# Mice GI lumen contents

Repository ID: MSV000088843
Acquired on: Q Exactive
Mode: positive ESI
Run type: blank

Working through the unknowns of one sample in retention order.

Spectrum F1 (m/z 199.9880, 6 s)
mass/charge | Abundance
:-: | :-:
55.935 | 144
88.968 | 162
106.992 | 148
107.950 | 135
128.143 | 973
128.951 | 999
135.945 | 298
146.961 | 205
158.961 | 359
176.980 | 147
Reads as inorganic or metal-containing ion.

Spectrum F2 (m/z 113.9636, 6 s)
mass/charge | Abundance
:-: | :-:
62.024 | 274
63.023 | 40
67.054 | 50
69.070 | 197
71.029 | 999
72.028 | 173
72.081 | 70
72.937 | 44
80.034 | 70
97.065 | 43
Likely iron adduct ion: FeC2H4NO+. A better scan would help confirm this.

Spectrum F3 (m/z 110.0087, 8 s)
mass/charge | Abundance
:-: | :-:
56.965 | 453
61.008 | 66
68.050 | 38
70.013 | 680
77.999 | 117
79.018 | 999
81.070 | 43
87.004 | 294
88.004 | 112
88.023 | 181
Likely magnesium adduct ion: MgC3H4NO2+. A better scan would help confirm this.

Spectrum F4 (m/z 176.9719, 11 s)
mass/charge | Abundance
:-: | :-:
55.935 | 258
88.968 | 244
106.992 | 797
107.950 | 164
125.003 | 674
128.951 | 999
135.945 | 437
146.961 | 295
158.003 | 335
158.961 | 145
Reads as inorganic or metal-containing ion.

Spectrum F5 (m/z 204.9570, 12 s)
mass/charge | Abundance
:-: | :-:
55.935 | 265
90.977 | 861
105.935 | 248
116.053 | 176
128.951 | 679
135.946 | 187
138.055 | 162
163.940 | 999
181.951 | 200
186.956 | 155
Reads as inorganic or metal-containing ion.

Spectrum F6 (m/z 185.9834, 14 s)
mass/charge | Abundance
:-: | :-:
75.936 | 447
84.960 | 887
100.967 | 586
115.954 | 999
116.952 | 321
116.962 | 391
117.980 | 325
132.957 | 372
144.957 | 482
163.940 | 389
Reads as inorganic or metal-containing ion.

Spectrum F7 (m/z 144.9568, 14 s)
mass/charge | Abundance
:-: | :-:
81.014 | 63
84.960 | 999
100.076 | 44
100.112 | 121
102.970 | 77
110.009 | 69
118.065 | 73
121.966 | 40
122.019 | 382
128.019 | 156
Reads as inorganic or metal-containing ion.

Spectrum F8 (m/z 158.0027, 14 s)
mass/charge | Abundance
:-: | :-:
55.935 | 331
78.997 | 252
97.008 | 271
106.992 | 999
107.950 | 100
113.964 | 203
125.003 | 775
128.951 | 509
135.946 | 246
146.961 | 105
Reads as inorganic or metal-containing ion. A better scan would help confirm this.

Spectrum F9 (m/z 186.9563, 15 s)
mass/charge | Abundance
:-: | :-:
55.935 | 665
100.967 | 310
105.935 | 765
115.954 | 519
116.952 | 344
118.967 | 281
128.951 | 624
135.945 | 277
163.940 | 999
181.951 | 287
Reads as inorganic or metal-containing ion.

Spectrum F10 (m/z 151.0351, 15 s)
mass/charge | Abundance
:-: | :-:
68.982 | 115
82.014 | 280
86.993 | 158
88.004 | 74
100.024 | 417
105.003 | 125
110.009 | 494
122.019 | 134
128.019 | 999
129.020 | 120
Likely magnesium adduct ion: MgC5H7N2O2+.

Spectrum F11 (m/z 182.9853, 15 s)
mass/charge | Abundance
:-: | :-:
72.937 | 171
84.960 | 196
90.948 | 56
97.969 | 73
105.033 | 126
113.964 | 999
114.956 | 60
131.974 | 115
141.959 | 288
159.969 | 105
Reads as inorganic or metal-containing ion.

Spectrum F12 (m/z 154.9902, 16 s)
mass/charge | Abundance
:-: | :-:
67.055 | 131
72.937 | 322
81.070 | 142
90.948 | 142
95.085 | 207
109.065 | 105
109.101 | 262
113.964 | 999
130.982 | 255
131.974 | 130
Likely iron adduct ion: FeC4H7N2O+.

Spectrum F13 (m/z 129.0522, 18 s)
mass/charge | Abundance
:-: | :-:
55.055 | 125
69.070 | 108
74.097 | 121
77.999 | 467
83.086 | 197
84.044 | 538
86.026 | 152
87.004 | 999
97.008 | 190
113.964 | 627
Composition C4H10NaO3+; not identified further. Another ion of the same compound would help confirm this. Some main peaks are unassigned, so the spectrum may be mixed.

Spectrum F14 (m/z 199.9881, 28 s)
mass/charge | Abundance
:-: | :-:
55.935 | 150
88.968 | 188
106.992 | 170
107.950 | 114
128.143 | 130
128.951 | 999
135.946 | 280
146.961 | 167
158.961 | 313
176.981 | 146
Reads as inorganic or metal-containing ion.

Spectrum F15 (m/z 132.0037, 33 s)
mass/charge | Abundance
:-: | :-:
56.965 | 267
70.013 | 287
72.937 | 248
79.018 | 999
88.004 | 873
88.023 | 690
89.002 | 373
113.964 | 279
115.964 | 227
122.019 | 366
Fragments with one fitting formula: 79.018 C5H3O+. No formula scored well. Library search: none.

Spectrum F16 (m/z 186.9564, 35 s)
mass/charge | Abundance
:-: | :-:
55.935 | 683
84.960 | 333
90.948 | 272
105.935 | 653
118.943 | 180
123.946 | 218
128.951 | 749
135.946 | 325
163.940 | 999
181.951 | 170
Reads as inorganic or metal-containing ion.

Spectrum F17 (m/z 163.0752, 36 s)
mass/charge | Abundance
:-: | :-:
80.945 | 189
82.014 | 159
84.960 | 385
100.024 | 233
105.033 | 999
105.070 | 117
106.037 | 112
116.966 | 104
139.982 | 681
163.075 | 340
Fragments: 105.070 C8H9+, 105.033 C7H5O+. Composition C10H11O2+; not identified further. Some main peaks are unassigned, so the spectrum may be mixed.

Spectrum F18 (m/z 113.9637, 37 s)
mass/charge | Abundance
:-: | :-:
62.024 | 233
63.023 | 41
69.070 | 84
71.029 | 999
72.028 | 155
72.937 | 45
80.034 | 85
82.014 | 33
Likely iron adduct ion: FeC2H4NO+. A better scan would help confirm this.

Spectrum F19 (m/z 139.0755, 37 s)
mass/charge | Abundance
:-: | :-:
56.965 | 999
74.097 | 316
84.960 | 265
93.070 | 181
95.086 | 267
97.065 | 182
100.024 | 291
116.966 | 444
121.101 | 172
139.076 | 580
Losses from the precursor: C2H2O to 97.065, CO2 to 95.086, CH2O2 to 93.070. Peaks explained: 97.065 C6H9O+, 95.086 C7H11+, 93.070 C7H9+. Ion C8H11O2+, likely [M+H]+ of C8H10O2; structure open. Some main peaks are unassigned, so the spectrum may be mixed.

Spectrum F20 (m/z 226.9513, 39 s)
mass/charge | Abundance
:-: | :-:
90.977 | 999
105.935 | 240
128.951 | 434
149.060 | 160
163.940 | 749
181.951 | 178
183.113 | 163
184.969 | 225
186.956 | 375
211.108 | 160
Likely salt cluster ion: C3HO4F3Na3+. A better scan would help confirm this.

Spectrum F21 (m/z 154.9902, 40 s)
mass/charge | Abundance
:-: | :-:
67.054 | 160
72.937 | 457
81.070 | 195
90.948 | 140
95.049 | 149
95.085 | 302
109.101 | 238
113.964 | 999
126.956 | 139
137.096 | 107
Likely iron adduct ion: FeC4H7N2O+.

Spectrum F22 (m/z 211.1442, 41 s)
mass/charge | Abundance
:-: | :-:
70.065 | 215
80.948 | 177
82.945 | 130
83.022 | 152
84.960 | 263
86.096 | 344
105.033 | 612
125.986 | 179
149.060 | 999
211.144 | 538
Assigned ions: 105.033 C7H5O+, 86.096 C5H12N+, 70.065 C4H8N+. Composition C11H19N2O2+; not identified further. Some main peaks are unassigned, so the spectrum may be mixed.

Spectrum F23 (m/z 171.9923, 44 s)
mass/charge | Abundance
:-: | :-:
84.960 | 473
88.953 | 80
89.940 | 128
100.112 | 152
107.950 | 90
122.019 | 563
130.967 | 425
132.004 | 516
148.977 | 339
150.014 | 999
Reads as inorganic or metal-containing ion.

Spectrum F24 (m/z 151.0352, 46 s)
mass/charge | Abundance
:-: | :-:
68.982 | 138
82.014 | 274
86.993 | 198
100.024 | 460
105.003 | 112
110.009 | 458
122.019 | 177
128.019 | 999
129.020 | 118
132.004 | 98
Likely magnesium adduct ion: MgC5H7N2O2+.

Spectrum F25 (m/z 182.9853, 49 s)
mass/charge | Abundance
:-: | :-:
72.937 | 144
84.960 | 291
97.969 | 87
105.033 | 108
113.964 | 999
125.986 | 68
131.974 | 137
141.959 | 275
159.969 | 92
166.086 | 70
Reads as inorganic or metal-containing ion.

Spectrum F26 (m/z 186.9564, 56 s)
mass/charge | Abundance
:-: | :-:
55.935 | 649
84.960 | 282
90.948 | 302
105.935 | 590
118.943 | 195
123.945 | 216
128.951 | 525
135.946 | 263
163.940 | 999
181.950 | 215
Reads as inorganic or metal-containing ion.

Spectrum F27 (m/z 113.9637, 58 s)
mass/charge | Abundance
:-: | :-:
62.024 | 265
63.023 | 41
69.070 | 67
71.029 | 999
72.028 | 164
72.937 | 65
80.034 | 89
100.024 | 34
Likely iron adduct ion: FeC2H4NO+. A better scan would help confirm this.

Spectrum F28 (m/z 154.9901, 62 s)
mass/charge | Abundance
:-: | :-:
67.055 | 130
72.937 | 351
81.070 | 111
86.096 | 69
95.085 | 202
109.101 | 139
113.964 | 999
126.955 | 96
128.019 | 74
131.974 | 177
Likely iron adduct ion: FeC4H7N2O+.

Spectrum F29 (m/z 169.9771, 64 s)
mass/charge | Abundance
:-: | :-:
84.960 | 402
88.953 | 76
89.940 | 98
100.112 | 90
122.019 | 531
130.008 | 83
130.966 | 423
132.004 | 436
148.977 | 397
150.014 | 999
Reads as inorganic or metal-containing ion.

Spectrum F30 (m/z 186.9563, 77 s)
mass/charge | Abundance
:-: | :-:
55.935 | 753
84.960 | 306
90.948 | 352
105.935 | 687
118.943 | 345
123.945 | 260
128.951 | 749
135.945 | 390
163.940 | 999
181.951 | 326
Reads as inorganic or metal-containing ion.

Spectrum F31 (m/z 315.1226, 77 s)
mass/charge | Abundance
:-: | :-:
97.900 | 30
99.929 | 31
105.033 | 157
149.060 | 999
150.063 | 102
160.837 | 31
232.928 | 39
Candidate ion formulas, none certain: C18H19O5+ (41% of fragment height). If right, neutral C18H18O5, [M+H]+. Under C18H19O5+: peaks explained: 149.060 C9H9O2+, 105.033 C7H5O+. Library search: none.

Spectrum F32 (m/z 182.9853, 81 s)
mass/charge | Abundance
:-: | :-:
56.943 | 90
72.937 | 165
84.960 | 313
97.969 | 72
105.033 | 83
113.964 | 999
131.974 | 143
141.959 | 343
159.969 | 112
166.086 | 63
Reads as inorganic or metal-containing ion.

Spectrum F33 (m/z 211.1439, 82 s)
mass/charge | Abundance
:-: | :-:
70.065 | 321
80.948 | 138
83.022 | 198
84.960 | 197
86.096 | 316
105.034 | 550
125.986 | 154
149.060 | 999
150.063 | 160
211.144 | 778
Assigned ions: 105.034 C7H5O+, 86.096 C5H12N+, 70.065 C4H8N+. Composition C11H19N2O2+; not identified further.

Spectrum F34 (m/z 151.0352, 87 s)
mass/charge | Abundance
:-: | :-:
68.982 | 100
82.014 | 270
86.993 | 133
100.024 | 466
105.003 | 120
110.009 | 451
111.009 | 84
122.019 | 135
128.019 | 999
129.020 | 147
Likely magnesium adduct ion: MgC5H7N2O2+.
